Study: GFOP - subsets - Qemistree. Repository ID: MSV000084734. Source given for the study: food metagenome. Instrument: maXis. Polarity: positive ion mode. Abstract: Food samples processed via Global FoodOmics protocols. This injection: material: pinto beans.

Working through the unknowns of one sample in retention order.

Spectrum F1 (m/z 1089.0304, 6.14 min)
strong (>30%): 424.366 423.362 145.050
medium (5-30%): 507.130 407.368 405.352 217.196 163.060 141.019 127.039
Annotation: Low-mass fragments fit 145.050 C6H9O4+, 141.019 C6H5O4+, 127.039 C6H7O3+. Formula: undetermined. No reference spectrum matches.

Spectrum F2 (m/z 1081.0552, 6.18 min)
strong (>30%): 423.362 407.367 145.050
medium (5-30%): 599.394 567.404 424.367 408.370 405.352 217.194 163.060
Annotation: Low-mass fragments fit 163.060 C6H11O5+, 145.050 C6H9O4+. Formula: undetermined. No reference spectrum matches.

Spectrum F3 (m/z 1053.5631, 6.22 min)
strong (>30%): 408.371 407.368 [C30H47+] 145.050 [C6H9O4+]
medium (5-30%): 601.410 [C36H57O7+] 426.382 425.378 [C30H49O+] 217.195 [C16H25+] 191.179 [C14H23+] 163.060 [C6H11O5+] 147.065 [C6H11O4+]
Annotation: Tentatively CC1OC(OC2C(OC3C(OC4CCC5(C)C(CCC6(C)C5CC=C5C7CC(C)(C)CC(O)C7(C)CCC56C)C4(C)C)OC(C(=O)O)C(O)C3O)OC(CO)C(O)C2OC2OC(CO)C(O)C(O)C2O)C(O)C(O)C1O or a related isomer (C54H88O22, [M+H-2H2O]+).
Structure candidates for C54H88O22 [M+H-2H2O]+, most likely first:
- CC1OC(OC2C(OC3C(OC4CCC5(C)C(CCC6(C)C5CC=C5C7CC(C)(C)CC(O)C7(C)CCC56C)C4(C)C)OC(C(=O)O)C(O)C3O)OC(CO)C(O)C2OC2OC(CO)C(O)C(O)C2O)C(O)C(O)C1O: 8%
- CC1OC(OC2C(OC3C(OC4CCC5(C)C(CCC6(C)C5CC=C5C7CC(C)(C)CC(OC8OC(CO)C(O)C(O)C8O)C7(C)CCC56C)C4(C)C)OC(C(=O)O)C(O)C3O)OC(CO)C(O)C2O)C(O)C(O)C1O: 5%
- other: 87%

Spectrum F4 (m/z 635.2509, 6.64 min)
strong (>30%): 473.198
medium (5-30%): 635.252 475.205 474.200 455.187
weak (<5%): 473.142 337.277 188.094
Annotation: Neutral losses: C6H10O5 to 473.198, C6H12O6 to 455.187. Formula: undetermined. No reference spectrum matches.

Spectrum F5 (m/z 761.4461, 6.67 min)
strong (>30%): 424.367 423.362 [C30H47O+] 405.351 [C30H45+]
medium (5-30%): 217.192 203.179 [C15H23+] 201.164 [C15H21+] 184.072 [C9H12O4+•] 145.049 141.019 [C6H5O4+] 127.041
Annotation: Best ion formula, uncertain: C42H65O12+.

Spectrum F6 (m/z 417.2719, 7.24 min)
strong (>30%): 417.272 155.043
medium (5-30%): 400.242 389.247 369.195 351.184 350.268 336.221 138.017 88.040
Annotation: Best ion formula, uncertain: C22H38N2NaO4+.

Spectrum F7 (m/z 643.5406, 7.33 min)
strong (>30%): 322.275 [C20H36NO2+]
medium (5-30%): 344.256 323.277 305.248 [C20H33O2+] 304.264 [C20H34NO+] 261.222 [C18H29O+] 243.209 135.117 [C10H15+]
weak (<5%): 262.224 121.102 [C9H13+]
Annotation: Best ion formula, uncertain: C40H71N2O4+.

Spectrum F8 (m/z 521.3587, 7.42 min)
strong (>30%): 261.145 [C11H21N2O5+] 244.119 [C11H18NO5+] 243.134 [C11H19N2O4+] 198.113 [C10H16NO3+] 132.102 [C6H14NO2+] 130.050 [C5H8NO3+] 86.097 [C5H12N+]
medium (5-30%): 197.129 [C10H17N2O2+] 152.108 [C9H14NO+] 142.049
Annotation: Best ion formula, uncertain: C29H49N2O6+.

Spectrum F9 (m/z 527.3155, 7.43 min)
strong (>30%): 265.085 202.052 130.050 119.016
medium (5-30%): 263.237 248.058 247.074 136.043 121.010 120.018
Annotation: Best ion formula, uncertain: C24H49NO9P+. What was isolated is the M+1 isotope of that ion.

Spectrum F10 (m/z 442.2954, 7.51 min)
strong (>30%): 182.081 [C9H12NO3+] 165.054 [C9H9O3+] 136.075 [C8H10NO+]
medium (5-30%): 440.228 261.224 166.057 137.079 123.044 [C7H7O2+] 119.047
weak (<5%): 147.046
Annotation: Tentatively the lipid FA 18:3 amide of tyrosine (C27H39NO4, [M+H]+).

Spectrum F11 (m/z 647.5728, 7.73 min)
strong (>30%): 324.290 [C20H38NO2+]
medium (5-30%): 325.294 307.265 306.279 [C20H36NO+] 263.237 [C18H31O+]
weak (<5%): 245.225
Annotation: Likely the lipid NAE 18:2 (C20H37NO2, [2M+H]+). This ion alone may not settle the call.

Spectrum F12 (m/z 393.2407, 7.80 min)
strong (>30%): 155.011 [C3H8O5P+] 98.985 [H4O4P+]
medium (5-30%): 109.102 [C8H13+] 95.086 [C7H11+] 81.068 71.087
weak (<5%): 239.238 156.015 123.117 116.998
Annotation: The ion is C19H38O6P+. Likely class: Glycerophospholipids.

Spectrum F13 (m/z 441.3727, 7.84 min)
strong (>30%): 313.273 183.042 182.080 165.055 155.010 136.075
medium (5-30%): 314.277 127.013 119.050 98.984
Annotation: Formula: undetermined. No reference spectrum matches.

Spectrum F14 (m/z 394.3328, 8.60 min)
strong (>30%): 132.102 [C6H14NO2+] 86.098
medium (5-30%): 337.205 263.238 [C18H31O+] 133.104 109.102 [C8H13+] 95.086 [C7H11+] 93.070 [C7H9+] 81.070 [C6H9+]
weak (<5%): 121.103
Annotation: Tentatively the lipid FA 18:2 amide of leucine (C24H43NO3, [M+H]+).

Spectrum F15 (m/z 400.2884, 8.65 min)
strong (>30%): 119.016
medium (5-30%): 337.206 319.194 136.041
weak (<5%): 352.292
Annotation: Candidate ion formulas, none certain: C22H42NO3S+ (47% of fragment height). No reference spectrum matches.

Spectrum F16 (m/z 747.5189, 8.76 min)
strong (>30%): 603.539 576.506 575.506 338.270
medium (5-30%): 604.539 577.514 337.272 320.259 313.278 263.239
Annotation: Best ion formula, uncertain: C40H76O10P+. This ion alone may not settle the call.

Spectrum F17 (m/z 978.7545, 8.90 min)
strong (>30%): 575.504 [C37H67O4+] 306.279 [C20H36NO+]
medium (5-30%): 599.504 [C39H67O4+] 577.518 [C37H69O4+] 576.507 307.282 282.278
weak (<5%): 600.512 308.288 304.264 [C20H34NO+]
Annotation: C57H105NO9P+; most likely C57H104NO9P as [M+H]+. No structure assigned. Likely class: Glycerophospholipids.
Structure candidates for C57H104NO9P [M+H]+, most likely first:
- CCCCCC=CCC=CCCCCCCCC(=O)NCCOP(=O)(O)OCC(COC(=O)CCCCCCCCCCCCCCC)OC(=O)CCCCCCCC=CCC=CCCCCC: 30%
- CCCCCC=CCC=CCCCCCCCC(=O)NCCOP(=O)(O)OCC(COC(=O)CCCCCCCC=CCC=CCCCCC)OC(=O)CCCCCCCCCCCCCCC: 25%
- other: 45%

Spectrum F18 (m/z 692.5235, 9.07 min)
strong (>30%): 282.279 [C18H36NO+]
medium (5-30%): 551.501 313.276 [C22H35N+•] 283.284
weak (<5%): 689.500 552.506 239.237
Annotation: Tentatively LNAPE 16:0/N-16:0, CCCCCCCCCCCCCCCC(=O)NCCOP(=O)(O)OCC(O)COC(=O)CCCCCCCCCCCCCCC or a related isomer (C37H74NO8P, [M+H]+). Likely class: Glycerophospholipids. A better scan would help confirm this.
Structure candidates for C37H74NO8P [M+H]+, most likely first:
- LNAPE 16:0/N-16:0, CCCCCCCCCCCCCCCC(=O)NCCOP(=O)(O)OCC(O)COC(=O)CCCCCCCCCCCCCCC: 53%
- other: 47%

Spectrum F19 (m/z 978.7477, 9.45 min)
strong (>30%): 575.503 [C37H67O4+] 306.279 [C20H36NO+]
medium (5-30%): 599.500 577.515 576.507 308.291 307.282 304.264 [C20H34NO+] 283.283 282.279 [C18H36NO+]
Annotation: C57H105NO9P+; most likely C57H104NO9P as [M+H]+. No structure assigned. Likely class: Glycerophospholipids.
Structure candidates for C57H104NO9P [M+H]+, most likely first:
- CCCCCC=CCC=CCCCCCCCC(=O)NCCOP(=O)(O)OCC(COC(=O)CCCCCCCCCCCCCCC)OC(=O)CCCCCCCC=CCC=CCCCCC: 30%
- CCCCCC=CCC=CCCCCCCCC(=O)NCCOP(=O)(O)OCC(COC(=O)CCCCCCCC=CCC=CCCCCC)OC(=O)CCCCCCCCCCCCCCC: 25%
- other: 45%

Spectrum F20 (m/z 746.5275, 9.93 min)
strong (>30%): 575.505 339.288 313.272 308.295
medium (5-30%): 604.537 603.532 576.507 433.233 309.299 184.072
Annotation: Best ion formula, uncertain: C36H76NO14+. The call may need more than this one scan.

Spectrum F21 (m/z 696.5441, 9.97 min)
strong (>30%): 262.253 [C18H32N+]
medium (5-30%): 599.504 [C39H67O4+ (loss of CH7NO4)] 597.489 [C39H65O4+ (loss of CH9NO4)] 517.479 516.477 [C34H62NO2+] 283.283 282.278 280.265 [C18H34NO+] 263.253 250.254
Annotation: C40H74NO8+; most likely C40H73NO8 as [M+H]+. No structure assigned. Likely class: Sphingolipids.

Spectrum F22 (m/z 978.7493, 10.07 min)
strong (>30%): 575.504 [C37H67O4+] 306.279 [C20H36NO+]
medium (5-30%): 599.507 577.516 576.509 308.291 307.282 304.265 283.282 282.279 [C18H36NO+]
Annotation: C57H105NO9P+; most likely C57H104NO9P as [M+H]+. No structure assigned. Likely class: Glycerophospholipids.
Structure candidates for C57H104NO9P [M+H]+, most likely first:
- CCCCCC=CCC=CCCCCCCCC(=O)NCCOP(=O)(O)OCC(COC(=O)CCCCCCCCCCCCCCC)OC(=O)CCCCCCCC=CCC=CCCCCC: 30%
- CCCCCC=CCC=CCCCCCCCC(=O)NCCOP(=O)(O)OCC(COC(=O)CCCCCCCC=CCC=CCCCCC)OC(=O)CCCCCCCCCCCCCCC: 25%
- other: 45%

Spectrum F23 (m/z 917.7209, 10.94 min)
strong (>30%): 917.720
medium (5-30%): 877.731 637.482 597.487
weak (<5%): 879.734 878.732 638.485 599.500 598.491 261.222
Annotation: Formula: undetermined. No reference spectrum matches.

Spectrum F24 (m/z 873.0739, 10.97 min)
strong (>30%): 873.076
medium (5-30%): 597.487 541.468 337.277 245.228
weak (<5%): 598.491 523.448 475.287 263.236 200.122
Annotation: Formula: undetermined. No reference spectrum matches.

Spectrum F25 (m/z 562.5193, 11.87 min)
strong (>30%): 306.277 300.289 [C18H38NO2+] 283.281 282.279 [C18H36NO+]
medium (5-30%): 560.517 559.519 515.330 324.289 [C20H38NO2+] 307.280 301.300
Annotation: Best ion formula, uncertain: C36H68NO3+. A better scan would help confirm this.
Structure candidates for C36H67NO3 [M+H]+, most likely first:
- CCCCCC=CCC=CCCCCCCCC(=O)NCCOC(=O)CCCCCCCCCCCCCCC (in silico): 10%
- other: 90%
